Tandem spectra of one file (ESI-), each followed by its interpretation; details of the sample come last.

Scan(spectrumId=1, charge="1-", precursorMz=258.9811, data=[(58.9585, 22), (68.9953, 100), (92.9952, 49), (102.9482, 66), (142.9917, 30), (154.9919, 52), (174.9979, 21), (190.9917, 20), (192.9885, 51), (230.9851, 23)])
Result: Mass differences fit CO to 230.9851. Elutes at 524 s. Energy setting: 35.

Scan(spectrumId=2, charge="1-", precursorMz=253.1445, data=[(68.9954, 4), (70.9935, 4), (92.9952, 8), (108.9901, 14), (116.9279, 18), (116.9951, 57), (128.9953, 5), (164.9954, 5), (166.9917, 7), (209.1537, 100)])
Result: Tentatively C=C1C(=O)OC(CCCCCCCC)C1C(=O)O (C14H22O4, [M-H]-). Estimated probability 0.67. Elutes at 525 s. Energy setting: 35.
Possible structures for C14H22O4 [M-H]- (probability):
  0.67 C=C1C(=O)OC(CCCCCCCC)C1C(=O)O
  0.33 none of these
Assigned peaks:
  209.1537 C13H21O2-

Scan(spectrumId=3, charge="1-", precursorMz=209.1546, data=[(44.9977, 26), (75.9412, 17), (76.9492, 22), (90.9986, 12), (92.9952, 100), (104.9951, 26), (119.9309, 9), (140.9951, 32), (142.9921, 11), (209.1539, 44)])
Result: Composition C13H21O2-; not identified further. Possibly formed in the source. Much of the strong signal is not assigned to this ion. Elutes at 525 s. Energy setting: 35.

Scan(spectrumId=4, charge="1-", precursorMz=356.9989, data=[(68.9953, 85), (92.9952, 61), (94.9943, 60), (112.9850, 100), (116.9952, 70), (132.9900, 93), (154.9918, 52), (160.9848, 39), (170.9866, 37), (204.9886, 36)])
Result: Not annotated. Elutes at 528 s. Energy setting: 35.

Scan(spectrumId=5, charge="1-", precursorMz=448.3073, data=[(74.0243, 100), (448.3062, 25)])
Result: [M-H]- of C26H43NO5; probably Glycoursodeoxycholic acid, CC(CCC(=O)NCC(=O)O)C1CCC2C3C(O)CC4CC(O)CCC4(C)C3CCC12C or a near isomer. Likely class: Steroids and steroid derivatives. Estimated probability 0.84. Elutes at 528 s. Energy setting: 35.
Possible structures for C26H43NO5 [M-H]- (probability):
  0.30 glycodeoxycholic acid, CC(CCC(=O)NCC(=O)O)C1CCC2C3CCC4CC(O)CCC4(C)C3CC(O)C12C
  0.17 Glycoursodeoxycholic acid, CC(CCC(=O)NCC(=O)O)C1CCC2C3C(O)CC4CC(O)CCC4(C)C3CCC12C
  0.15 Glycohyodeoxycholic acid, CC(CCC(=O)NCC(=O)O)C1CCC2C3CC(O)C4CC(O)CCC4(C)C3CCC12C
  0.38 none of these
Assigned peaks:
  74.0243 C2H4NO2-
  448.3062 C26H42NO5- precursor

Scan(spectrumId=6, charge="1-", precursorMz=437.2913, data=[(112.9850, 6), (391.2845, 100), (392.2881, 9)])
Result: Composition C25H41O6-; not identified further. A better scan would help confirm this. Estimated probability 0.90. Elutes at 529 s. Energy setting: 35.
Assigned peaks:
  391.2845 C24H39O4-

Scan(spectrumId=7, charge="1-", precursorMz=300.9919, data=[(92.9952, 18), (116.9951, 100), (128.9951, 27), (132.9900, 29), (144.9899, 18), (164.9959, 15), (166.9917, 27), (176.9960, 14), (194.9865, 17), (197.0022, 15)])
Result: Unassigned. Elutes at 529 s. Energy setting: 35.

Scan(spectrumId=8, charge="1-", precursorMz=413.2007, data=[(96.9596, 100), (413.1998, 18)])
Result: Likely formula C21H34O6S ([M-H]-, ion C21H33O6S-). Likely class: Steroids and steroid derivatives. Estimated probability 0.75. Elutes at 530 s. Energy setting: 35.
Possible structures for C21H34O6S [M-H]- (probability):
  0.14 CC(O)C1(O)CCC2C3CC=C4CC(OS(=O)(=O)O)CCC4(C)C3CCC21C
  0.11 N-Palmitoyl Arginine, CC12CCC3C(CCC4CCCCC43C)C1CCC2=CC(O)(O)OS(=O)(=O)O
  0.75 none of these
Assigned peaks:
  96.9596 HO4S-
  413.1998 C21H33O6S- precursor

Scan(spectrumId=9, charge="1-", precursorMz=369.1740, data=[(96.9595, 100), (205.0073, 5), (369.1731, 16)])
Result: [M-H]- of C19H30O5S; a weak lead is epiandrosterone sulfate, CC12CCC3C(CCC4CC(OS(=O)(=O)O)CCC43C)C1CCC2=O or something close to it. Likely class: Steroids and steroid derivatives. Estimated probability 0.59. The spectrum may be mixed. Elutes at 536 s. Energy setting: 35.
Possible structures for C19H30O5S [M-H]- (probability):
  0.32 epiandrosterone sulfate, CC12CCC3C(CCC4CC(OS(=O)(=O)O)CCC43C)C1CCC2=O
  0.07 4-androsten-3beta,17beta-diol 17-sulfate, CC12CCC(O)C=C1CCC1C2CCC2(C)C(OS(=O)(=O)O)CCC12
  0.05 CC12CCCCC1=CCC1C2CCC2(C(O)OS(=O)(=O)O)CCCC12
  0.56 none of these
Assigned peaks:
  96.9595 HO4S-
  369.1731 C19H29O5S- precursor

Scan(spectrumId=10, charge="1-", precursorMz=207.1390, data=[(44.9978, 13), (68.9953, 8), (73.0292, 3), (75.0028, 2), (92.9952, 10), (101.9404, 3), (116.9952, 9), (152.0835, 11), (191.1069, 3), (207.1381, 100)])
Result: Likely formula C13H20O2 ([M-H]-, ion C13H19O2-). Elutes at 537 s. Energy setting: 35.

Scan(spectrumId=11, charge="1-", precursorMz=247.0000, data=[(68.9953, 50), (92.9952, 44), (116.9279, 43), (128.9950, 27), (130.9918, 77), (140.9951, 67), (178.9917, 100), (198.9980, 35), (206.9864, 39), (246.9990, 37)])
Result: Likely formula C8H3F7O ([M-H]-, ion C8H2F7O-). Estimated probability 0.88. Elutes at 538 s. Energy setting: 35.
Possible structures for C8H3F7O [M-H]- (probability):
  0.10 4-fluoro-3,5-bis(trifluoromethyl)phenol, Oc1cc(C(F)(F)F)c(F)c(C(F)(F)F)c1
  0.08 2-fluoro-3,5-bis(trifluoromethyl)phenol, Oc1cc(C(F)(F)F)cc(C(F)(F)F)c1F
  0.07 3-fluoro-4,5-bis(trifluoromethyl)phenol, Oc1cc(F)c(C(F)(F)F)c(C(F)(F)F)c1
  0.04 2-fluoro-3,4-bis(trifluoromethyl)phenol, Oc1ccc(C(F)(F)F)c(C(F)(F)F)c1F
  0.04 3-fluoro-2,5-bis(trifluoromethyl)phenol, Oc1cc(C(F)(F)F)cc(F)c1C(F)(F)F
  0.67 none of these
Assigned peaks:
  68.9953 CF3-
  92.9952 C3F3-
  178.9917 C7F5-
  246.9990 C8H2F7O- precursor

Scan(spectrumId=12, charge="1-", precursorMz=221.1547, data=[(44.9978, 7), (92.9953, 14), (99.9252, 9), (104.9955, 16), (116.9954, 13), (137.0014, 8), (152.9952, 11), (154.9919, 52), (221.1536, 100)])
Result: Composition C14H21O2-; not identified further. Possibly formed in the source. Much of the strong signal is not assigned to this ion. Elutes at 538 s. Energy setting: 35.

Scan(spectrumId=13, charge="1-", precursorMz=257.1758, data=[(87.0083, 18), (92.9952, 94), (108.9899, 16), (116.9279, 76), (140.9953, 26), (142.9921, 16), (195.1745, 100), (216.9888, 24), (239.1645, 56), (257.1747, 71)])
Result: Likely formula C14H26O4 ([M-H]-, ion C14H25O4-). Much of the strong signal is not assigned to this ion. Elutes at 539 s. Energy setting: 35.

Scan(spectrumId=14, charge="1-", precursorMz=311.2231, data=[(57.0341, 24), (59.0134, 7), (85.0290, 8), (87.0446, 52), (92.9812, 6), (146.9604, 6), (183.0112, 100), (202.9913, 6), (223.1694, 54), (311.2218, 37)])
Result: Composition C18H31O4-; not identified further. Estimated probability 1.00. The spectrum may be mixed. Elutes at 541 s. Energy setting: 35.
Assigned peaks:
  57.0341 C3H5O-
  59.0134 C2H3O2-
  85.0290 C4H5O2-
  87.0446 C4H7O2-
  223.1694 C14H23O2-
  311.2218 C18H31O4- precursor

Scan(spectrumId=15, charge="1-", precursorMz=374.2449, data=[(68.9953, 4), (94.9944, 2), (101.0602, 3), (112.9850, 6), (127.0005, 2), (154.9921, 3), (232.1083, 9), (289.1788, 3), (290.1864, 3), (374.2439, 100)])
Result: Best ion formula, uncertain: C21H32N3O3-. Elutes at 541 s. Energy setting: 35.

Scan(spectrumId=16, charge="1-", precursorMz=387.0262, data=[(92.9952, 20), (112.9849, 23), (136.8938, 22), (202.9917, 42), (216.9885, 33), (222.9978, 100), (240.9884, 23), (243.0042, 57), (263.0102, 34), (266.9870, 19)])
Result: Not annotated. The spectrum may be mixed. Elutes at 545 s. Energy setting: 35.

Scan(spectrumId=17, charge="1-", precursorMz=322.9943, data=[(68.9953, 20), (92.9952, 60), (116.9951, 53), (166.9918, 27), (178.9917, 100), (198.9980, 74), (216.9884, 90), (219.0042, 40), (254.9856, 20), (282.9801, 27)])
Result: Unknown. The spectrum may be mixed. Elutes at 546 s. Energy setting: 35.

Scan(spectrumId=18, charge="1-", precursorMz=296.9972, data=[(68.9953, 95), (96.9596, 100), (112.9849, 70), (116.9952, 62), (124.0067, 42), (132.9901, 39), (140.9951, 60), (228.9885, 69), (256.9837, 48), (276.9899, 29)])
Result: Mass differences fit HF to 276.9899. Elutes at 549 s. Energy setting: 35.

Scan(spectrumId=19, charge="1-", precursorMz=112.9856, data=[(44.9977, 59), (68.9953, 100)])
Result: Likely Trifluoroacetic acid, O=C(O)C(F)(F)F (C2HF3O2, [M-H]-). Likely class: Carboxylic acids and derivatives. Estimated probability 0.81. Elutes at 550 s. Energy setting: 35.
Possible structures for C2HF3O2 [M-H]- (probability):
  0.81 Trifluoroacetic acid, O=C(O)C(F)(F)F
  0.19 none of these
Assigned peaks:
  68.9953 CF3-

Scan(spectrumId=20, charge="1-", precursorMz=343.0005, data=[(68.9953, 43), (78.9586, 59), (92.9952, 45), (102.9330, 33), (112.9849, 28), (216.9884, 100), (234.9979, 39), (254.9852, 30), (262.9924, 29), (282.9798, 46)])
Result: No confident match or formula. The spectrum may be mixed. Elutes at 553 s. Energy setting: 35.

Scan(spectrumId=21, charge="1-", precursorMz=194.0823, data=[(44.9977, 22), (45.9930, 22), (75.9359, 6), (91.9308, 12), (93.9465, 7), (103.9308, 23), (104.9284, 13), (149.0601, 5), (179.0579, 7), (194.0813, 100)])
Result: Likely formula C10H13NO3 ([M-H]-, ion C10H12NO3-). Elutes at 555 s. Energy setting: 35.

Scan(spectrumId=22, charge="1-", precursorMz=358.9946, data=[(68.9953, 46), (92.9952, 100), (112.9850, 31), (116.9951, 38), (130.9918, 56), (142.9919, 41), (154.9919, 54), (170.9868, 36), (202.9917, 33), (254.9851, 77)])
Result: Reads as metal adduct ion. Estimated probability 0.78. Elutes at 556 s. Energy setting: 35.

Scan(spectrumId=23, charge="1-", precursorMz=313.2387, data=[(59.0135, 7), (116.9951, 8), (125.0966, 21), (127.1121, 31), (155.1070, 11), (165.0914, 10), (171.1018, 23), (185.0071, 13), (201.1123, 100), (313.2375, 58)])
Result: A weak lead: FA 18:1;O2, C18H34O4, [M-H]-. Estimated probability 0.59. Elutes at 560 s. Energy setting: 35.
Assigned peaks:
  59.0135 C2H3O2-
  125.0966 C8H13O-
  127.1121 C8H15O-
  155.1070 C9H15O2-
  165.0914 C10H13O2-
  171.1018 C9H15O3-
  201.1123 C10H17O4-
  313.2375 C18H33O4- precursor

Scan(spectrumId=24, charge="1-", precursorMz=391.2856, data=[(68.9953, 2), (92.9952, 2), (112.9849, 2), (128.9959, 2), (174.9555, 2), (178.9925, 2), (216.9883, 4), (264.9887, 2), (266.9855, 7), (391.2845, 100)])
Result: Best ion formula, uncertain: C24H39O4-. Elutes at 563 s. Energy setting: 35.

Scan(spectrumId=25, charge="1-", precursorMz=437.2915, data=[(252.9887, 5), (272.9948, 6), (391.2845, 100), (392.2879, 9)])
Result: Best ion formula, uncertain: C25H41O6-. Likely class: Steroids and steroid derivatives. Another ion of the same compound would help confirm this. Estimated probability 0.90. Elutes at 563 s. Energy setting: 35.
Assigned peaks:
  391.2845 C24H39O4-

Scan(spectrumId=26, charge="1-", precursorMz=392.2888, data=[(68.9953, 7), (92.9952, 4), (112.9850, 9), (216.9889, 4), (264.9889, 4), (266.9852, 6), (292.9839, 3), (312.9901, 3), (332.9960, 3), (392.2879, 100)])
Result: Composition C24H39O4-; not identified further. What was isolated is the M+1 isotope of that ion. Elutes at 564 s. Energy setting: 35.

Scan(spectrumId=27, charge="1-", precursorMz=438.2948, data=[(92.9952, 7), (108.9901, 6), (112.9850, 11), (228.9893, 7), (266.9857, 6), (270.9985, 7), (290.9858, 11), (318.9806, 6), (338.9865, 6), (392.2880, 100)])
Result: Composition C25H41O6-; not identified further. What was isolated is the M+1 isotope of that ion. The spectrum may be mixed. Elutes at 564 s. Energy setting: 35.

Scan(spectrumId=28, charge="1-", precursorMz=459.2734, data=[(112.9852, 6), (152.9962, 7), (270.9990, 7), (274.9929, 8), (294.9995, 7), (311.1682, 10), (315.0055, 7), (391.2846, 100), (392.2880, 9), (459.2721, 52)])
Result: Composition C25H40NaO6-; not identified further. Another ion of the same compound would help confirm this. Elutes at 564 s. Energy setting: 35.

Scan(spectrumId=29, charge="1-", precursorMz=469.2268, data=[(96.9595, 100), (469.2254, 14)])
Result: Best ion formula, uncertain: C24H37O7S-. Estimated probability 0.51. The spectrum may be mixed. Elutes at 570 s. Energy setting: 35.
Assigned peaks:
  96.9595 HO4S-
  469.2254 C24H37O7S- precursor

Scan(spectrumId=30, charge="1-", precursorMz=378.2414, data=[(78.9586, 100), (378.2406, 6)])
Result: Probably SPBP 18:1;O2, C18H38NO5P, as [M-H]-. Estimated probability 0.87. Elutes at 570 s. Energy setting: 35.
Assigned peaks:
  78.9586 O3P-
  378.2406 C18H37NO5P- precursor

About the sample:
Source: Homo sapiens
Mass spectrometer: Thermo Orbitrap Fusion Lumos Tribrid
Study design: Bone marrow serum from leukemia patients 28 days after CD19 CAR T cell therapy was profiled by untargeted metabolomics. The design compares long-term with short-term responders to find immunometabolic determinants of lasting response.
Treatment: CD19 CAR T cell therapy
Time: day 28 after CAR T infusion
Clinical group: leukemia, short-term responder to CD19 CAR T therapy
Material: bone marrow serum
Method: reversed-phase negative
Dataset: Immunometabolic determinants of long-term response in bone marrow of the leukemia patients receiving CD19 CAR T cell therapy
